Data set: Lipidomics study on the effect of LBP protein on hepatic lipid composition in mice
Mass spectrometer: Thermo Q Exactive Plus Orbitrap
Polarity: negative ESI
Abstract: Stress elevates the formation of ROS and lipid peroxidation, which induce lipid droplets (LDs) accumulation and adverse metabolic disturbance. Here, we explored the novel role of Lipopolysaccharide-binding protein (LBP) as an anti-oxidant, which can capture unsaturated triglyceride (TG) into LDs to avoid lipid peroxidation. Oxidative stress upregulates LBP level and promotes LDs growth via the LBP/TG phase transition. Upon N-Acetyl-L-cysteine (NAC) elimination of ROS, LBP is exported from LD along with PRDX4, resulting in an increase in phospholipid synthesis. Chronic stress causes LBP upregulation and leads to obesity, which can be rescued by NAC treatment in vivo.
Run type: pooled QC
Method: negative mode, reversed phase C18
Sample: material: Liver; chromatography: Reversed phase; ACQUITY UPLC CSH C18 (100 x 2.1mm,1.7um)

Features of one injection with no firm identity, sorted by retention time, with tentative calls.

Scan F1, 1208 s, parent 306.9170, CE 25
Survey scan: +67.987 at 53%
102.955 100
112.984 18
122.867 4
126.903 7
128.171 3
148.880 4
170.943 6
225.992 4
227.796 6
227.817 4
Likely inorganic or metal-containing ion. (p = 0.80)

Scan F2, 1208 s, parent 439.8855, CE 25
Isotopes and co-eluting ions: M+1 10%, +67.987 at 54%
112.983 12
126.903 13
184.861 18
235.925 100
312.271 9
Likely inorganic or metal-containing ion. (p = 0.80)

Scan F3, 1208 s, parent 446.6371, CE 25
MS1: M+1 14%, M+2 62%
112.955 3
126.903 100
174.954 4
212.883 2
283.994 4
Likely inorganic or metal-containing ion. (p = 0.65)

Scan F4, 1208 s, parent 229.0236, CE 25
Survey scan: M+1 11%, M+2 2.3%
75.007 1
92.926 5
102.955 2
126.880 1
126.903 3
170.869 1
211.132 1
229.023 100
Likely inorganic or metal-containing ion. (p = 0.80)

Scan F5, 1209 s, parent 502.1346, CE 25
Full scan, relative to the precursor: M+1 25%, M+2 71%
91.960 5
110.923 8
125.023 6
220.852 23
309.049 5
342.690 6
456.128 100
Mass differences fit CH2O2 to 456.128. No confident formula. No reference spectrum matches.

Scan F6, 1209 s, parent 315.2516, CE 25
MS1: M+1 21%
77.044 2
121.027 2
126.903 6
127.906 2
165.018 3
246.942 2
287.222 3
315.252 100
Composition C18H35O4-; not identified further. This scan alone may not settle the call.

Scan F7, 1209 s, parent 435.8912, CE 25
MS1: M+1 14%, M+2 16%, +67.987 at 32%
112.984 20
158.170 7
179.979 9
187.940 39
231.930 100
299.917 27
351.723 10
Likely inorganic or metal-containing ion. (p = 0.80)

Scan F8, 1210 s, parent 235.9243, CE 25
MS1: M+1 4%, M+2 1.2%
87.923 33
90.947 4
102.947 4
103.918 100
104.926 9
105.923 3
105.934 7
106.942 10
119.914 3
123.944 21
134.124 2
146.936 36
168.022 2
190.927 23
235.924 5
Likely inorganic or metal-containing ion. (p = 0.80)
